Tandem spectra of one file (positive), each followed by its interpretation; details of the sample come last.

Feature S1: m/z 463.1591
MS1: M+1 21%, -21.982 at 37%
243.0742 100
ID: Composition C22H24N4NaO6+; not identified further. This ion alone may not settle the call. Elutes at 1.5 min. Collision energy 30.
Peaks: 243.0742 = C11H12N2NaO3+

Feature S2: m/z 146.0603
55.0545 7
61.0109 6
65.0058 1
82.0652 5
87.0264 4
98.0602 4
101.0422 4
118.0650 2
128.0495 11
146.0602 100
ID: Ion formula probably C9H8NO+. The spectrum may be mixed. Elutes at 1.5 min. Collision energy 30.

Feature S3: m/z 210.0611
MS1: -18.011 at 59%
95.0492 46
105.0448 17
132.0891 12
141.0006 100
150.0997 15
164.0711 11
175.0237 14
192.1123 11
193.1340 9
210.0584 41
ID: Losses from the precursor: H2O + NH3 to 175.0237. Elutes at 3.6 min. Collision energy 30.

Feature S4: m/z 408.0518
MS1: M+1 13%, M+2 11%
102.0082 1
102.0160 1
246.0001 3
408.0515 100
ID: Composition C16H19KNO7S+; not identified further. This ion alone may not settle the call. Elutes at 4.9 min. Collision energy 30.

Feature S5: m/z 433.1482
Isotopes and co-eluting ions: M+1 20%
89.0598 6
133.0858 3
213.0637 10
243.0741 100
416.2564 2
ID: Small ions: 89.0598 C4H9O2+. Tentative formulas, best first: C16H26N4O8P+ (86% of fragment height). Elutes at 1.5 min. Collision energy 30.

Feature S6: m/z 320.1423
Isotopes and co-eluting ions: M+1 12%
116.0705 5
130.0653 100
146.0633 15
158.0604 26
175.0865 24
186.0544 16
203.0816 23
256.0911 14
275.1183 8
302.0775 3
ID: Small ions: 130.0653 C9H8N+, 116.0705 C5H10NO2+. Tentative formulas, best first: C16H22N3O2S+ (79% of fragment height). Elutes at 1.3 min. Collision energy 30.

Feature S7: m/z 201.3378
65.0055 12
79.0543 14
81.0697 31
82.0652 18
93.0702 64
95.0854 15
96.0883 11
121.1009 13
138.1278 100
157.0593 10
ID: No confident match or formula. Elutes at 1.1 min. Collision energy 30.

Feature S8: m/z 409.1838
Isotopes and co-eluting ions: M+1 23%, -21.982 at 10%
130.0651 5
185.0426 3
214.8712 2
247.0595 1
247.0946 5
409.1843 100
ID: Ion formula probably C19H30NaO8+. This scan alone may not settle the call. Elutes at 4.2 min. Collision energy 30.

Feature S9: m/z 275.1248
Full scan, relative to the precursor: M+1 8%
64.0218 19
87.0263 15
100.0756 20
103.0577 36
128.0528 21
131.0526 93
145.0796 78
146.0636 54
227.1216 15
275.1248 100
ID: Likely formula C12H22N2OS2 ([M+H]+, ion C12H23N2OS2+). Elutes at 1.2 min. Collision energy 30.
Peaks: 64.0218 = CH6NS+ | 87.0263 = C4H7S+ | 100.0756 = C5H10NO+ | 103.0577 = C5H11S+ | 128.0528 = C6H10NS+ | 131.0526 = C6H11OS+ | 145.0796 = C6H13N2S+ | 146.0636 = C6H12NOS+ | 227.1216 = C11H19N2OS+ (loss of CH4S) | 275.1248 = precursor

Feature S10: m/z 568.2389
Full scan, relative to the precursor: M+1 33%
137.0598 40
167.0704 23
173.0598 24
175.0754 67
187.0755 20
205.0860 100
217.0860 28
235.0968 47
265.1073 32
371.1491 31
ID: Tentatively Isoeucommin A, COc1cc(C2OCC3C(c4cc(OC)c(O)c(OC)c4)OCC23)ccc1OC1OC(CO)C(O)C(O)C1O or a related isomer (C27H34O12, [M+NH4]+). Class: Lignan glycosides. Elutes at 3.0 min. Collision energy 30.
Structure candidates for C27H34O12 [M+NH4]+, most likely first: Isoeucommin A, COc1cc(C2OCC3C(c4cc(OC)c(O)c(OC)c4)OCC23)ccc1OC1OC(CO)C(O)C(O)C1O: 0.26 | Eucommin A, COc1cc(C2OCC3C(c4cc(OC)c(OC5OC(CO)C(O)C(O)C5O)c(OC)c4)OCC23)ccc1O: 0.11 | other: 0.63
Peaks: 137.0598 = C8H9O2+ | 167.0704 = C9H11O3+ | 173.0598 = C11H9O2+ | 175.0754 = C11H11O2+ | 187.0755 = C12H11O2+ | 205.0860 = C12H13O3+ | 217.0860 = C13H13O3+ | 235.0968 = C13H15O4+ | 265.1073 = C14H17O5+ | 371.1491 = C21H23O6+

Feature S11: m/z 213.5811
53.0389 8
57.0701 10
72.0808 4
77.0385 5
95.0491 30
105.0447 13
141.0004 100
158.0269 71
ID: Unknown. Elutes at 1.1 min. Collision energy 30.

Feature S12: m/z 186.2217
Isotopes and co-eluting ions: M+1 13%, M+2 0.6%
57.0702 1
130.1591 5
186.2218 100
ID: Composition C12H28N+; not identified further. Class: Organonitrogen compounds. Elutes at 1.7 min. Collision energy 30.
Peaks: 57.0702 = C4H9+ | 130.1591 = C8H20N+ (loss of C4H8) | 186.2218 = precursor

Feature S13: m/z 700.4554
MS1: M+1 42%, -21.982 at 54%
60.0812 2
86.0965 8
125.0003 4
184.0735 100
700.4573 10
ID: Small ions: 86.0965 C5H12N+. Tentative formulas, best first: C42H63NNaO6+ (100% of fragment height). Elutes at 4.5 min. Collision energy 30.

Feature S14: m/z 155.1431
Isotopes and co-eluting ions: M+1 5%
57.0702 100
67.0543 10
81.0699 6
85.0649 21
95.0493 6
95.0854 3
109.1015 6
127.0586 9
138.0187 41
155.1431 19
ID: Likely formula C10H18O ([M+H]+, ion C10H19O+). Elutes at 3.7 min. Collision energy 30.
Structure candidates, most likely first: 2,6-dimethyloct-2-en-4-one, CCC(C)CC(=O)C=C(C)C as [M+H]+: 0.06 | Capric acid, CCCCCCCCCC(=O)O as [M+H-H2O]+: 0.04 | other: 0.90
Peaks: 57.0702 = C4H9+ (loss of C6H10O) | 67.0543 = C5H7+ (loss of C5H12O) | 81.0699 = C6H9+ (loss of C4H10O) | 85.0649 = C5H9O+ (loss of C5H10) | 109.1015 = C8H13+ (loss of C2H6O) | 155.1431 = precursor

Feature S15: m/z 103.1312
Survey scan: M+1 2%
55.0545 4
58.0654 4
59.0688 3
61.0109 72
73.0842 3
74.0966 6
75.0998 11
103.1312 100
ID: Composition C6H16N+; not identified further. The selected precursor is its M+1 isotope peak. Elutes at 2.7 min. Collision energy 30.

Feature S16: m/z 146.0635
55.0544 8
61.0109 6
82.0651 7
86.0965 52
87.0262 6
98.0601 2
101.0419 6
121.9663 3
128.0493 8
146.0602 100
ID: Tentative formulas, best first: C6H12NOS+ (73% of fragment height). If C6H12NOS+: assigned ions: 101.0419 C5H9S+, 98.0601 C5H8NO+, 87.0262 C4H7S+, 86.0965 C5H12N+, 82.0651 C5H8N+, 61.0109 C2H5S+, 55.0544 C4H7+. The spectrum may be mixed. Elutes at 2.6 min. Collision energy 30.

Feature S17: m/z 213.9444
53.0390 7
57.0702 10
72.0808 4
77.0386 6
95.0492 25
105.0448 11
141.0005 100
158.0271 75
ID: Unknown. The spectrum may be mixed. Elutes at 3.1 min. Collision energy 30.

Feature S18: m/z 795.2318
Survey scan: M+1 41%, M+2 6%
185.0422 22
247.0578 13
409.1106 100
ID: Composition C34H44NaO20+; not identified further. Elutes at 2.9 min. Collision energy 30.
Peaks: 185.0422 = C6H10NaO5+ | 247.0578 = C11H12NaO5+ | 409.1106 = C17H22NaO10+

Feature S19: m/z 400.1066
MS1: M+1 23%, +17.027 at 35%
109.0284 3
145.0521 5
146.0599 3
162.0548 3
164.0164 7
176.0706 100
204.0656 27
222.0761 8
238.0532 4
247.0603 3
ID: Ion formula probably C17H22NO8S+. Elutes at 3.0 min. Collision energy 30.
Peaks: 164.0164 = C8H6NOS+ | 176.0706 = C10H10NO2+ | 204.0656 = C11H10NO3+ | 222.0761 = C11H12NO4+ | 238.0532 = C11H12NO3S+

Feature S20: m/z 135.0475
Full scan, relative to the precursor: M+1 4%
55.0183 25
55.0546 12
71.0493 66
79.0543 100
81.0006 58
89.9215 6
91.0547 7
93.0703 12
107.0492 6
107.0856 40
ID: Composition C5H11O2S+; not identified further. This scan alone may not settle the call. Elutes at 1.4 min. Collision energy 30.
Peaks: 55.0183 = C3H3O+ (loss of C2H8OS) | 55.0546 = C4H7+ (loss of CH4O2S) | 71.0493 = C4H7O+ (loss of CH4OS) | 81.0006 = CH5O2S+ (loss of C4H6)

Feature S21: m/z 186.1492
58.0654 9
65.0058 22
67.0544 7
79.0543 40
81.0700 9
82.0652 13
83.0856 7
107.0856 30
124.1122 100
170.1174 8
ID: Likely formula C10H19NO2 ([M+H]+, ion C10H20NO2+). The spectrum may be mixed. Elutes at 1.1 min. Collision energy 30.
Peaks: 58.0654 = C3H8N+ | 67.0544 = C5H7+ | 79.0543 = C6H7+ | 81.0700 = C6H9+ | 82.0652 = C5H8N+ | 83.0856 = C6H11+ | 107.0856 = C8H11+ (loss of C2H9NO2) | 124.1122 = C8H14N+ (loss of C2H6O2) | 170.1174 = C9H16NO2+ (loss of CH4)

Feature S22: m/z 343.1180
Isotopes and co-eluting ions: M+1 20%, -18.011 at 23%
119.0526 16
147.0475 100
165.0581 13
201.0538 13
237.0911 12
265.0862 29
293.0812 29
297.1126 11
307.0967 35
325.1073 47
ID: Composition C19H19O6+; not identified further. Elutes at 3.8 min. Collision energy 30.
Peaks: 201.0538 = C12H9O3+ | 237.0911 = C16H13O2+ | 265.0862 = C17H13O3+ (loss of C2H6O3) | 293.0812 = C18H13O4+ (loss of CH6O2) | 297.1126 = C18H17O4+ (loss of CH2O2) | 307.0967 = C19H15O4+ (loss of 2 H2O) | 325.1073 = C19H17O5+ (loss of H2O)

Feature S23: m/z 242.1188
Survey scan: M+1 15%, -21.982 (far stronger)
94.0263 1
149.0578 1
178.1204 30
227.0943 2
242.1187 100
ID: Ion formula probably C10H21NNaO2S+. Elutes at 1.6 min. Collision energy 30.
Peaks: 178.1204 = C9H17NNaO+ (loss of CH4OS) | 242.1187 = precursor

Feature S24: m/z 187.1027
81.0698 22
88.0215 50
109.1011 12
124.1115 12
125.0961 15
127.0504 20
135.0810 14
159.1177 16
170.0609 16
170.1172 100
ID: Small ions: 125.0961 C8H13O+, 109.1011 C8H13+. Elutes at 1.1 min. Collision energy 30.

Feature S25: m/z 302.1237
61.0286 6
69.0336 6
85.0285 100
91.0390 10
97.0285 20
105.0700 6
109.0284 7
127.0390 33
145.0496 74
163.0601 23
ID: Likely Benzoyl-beta-D-glucoside, O=C(OC1OC(CO)C(O)C(O)C1O)c1ccccc1 or a close isomer (C13H16O7, [M+NH4]+). Class: Organooxygen compounds. The spectrum may be mixed. Elutes at 2.5 min. Collision energy 30.
Structure candidates for C13H16O7 [M+NH4]+, most likely first: Benzoyl-beta-D-glucoside, O=C(OC1OC(CO)C(O)C(O)C1O)c1ccccc1: 0.70 | O=C(OC(CO)C1OC(O)C(O)C1O)c1ccccc1: 0.03 | other: 0.27
Peaks: 61.0286 = C2H5O2+ | 69.0336 = C4H5O+ | 85.0285 = C4H5O2+ | 91.0390 = C3H7O3+ | 97.0285 = C5H5O2+ | 105.0700 = C8H9+ | 109.0284 = C6H5O2+ | 127.0390 = C6H7O3+ | 145.0496 = C6H9O4+ | 163.0601 = C6H11O5+

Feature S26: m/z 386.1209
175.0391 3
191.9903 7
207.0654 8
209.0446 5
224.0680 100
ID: Losses from the precursor: C6H10O5 to 224.0680. Tentative formulas, best first: C13H25NO10P+ (90% of fragment height); C18H21NNaO7+ (90% of fragment height); C15H25KNO8+ (90% of fragment height). If C13H25NO10P+: fragments: 224.0680 C7H15NO5P+, 209.0446 C10H9O5+, 207.0654 C11H11O4+, 191.9903 CH7NO8P+. Elutes at 2.9 min. Collision energy 30.

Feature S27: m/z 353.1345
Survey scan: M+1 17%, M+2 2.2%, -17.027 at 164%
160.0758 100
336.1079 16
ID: Tentatively Serotonin glucuronide, NCCc1c[nH]c2ccc(OC3OC(C(=O)O)C(O)C(O)C3O)cc12 or a related isomer (C16H20N2O7, [M+H]+). Elutes at 1.4 min. Collision energy 30.
Structure candidates for C16H20N2O7 [M+H]+, most likely first: Serotonin glucuronide, NCCc1c[nH]c2ccc(OC3OC(C(=O)O)C(O)C(O)C3O)cc12: 0.22 | other: 0.78
Peaks: 160.0758 = C10H10NO+ | 336.1079 = C16H18NO7+ (loss of NH3)

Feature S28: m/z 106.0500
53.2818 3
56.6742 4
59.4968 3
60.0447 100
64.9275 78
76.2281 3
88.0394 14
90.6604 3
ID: Likely formula C3H7NO3 ([M+H]+, ion C3H8NO3+). Class: Carboxylic acids and derivatives. Elutes at 4.1 min. Collision energy 30.
Structure candidates for C3H7NO3 [M+H]+, most likely first: SERINE, NC(CO)C(=O)O: 0.41 | other: 0.59
Peaks: 60.0447 = C2H6NO+ (loss of CH2O2) | 88.0394 = C3H6NO2+ (loss of H2O)

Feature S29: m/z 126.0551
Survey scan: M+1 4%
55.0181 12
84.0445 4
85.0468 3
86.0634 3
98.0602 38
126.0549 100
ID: Likely formula C6H7NO2 ([M+H]+, ion C6H8NO2+). Elutes at 4.5 min. Collision energy 30.
Peaks: 55.0181 = C3H3O+ (loss of C3H5NO) | 84.0445 = C4H6NO+ (loss of C2H2O) | 98.0602 = C5H8NO+ (loss of CO) | 126.0549 = precursor

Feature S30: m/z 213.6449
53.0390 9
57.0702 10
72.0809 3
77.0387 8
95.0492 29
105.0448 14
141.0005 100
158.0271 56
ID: No confident match or formula. The spectrum may be mixed. Elutes at 3.1 min. Collision energy 30.

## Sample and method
Source: Arabidopsis thaliana
Instrument: Thermo Q Exactive HF hybrid Orbitrap
Method: HILIC amide, positive mode
Material: plant tissue
Dataset: Arabidopsis Nit1 knockout metabolomics
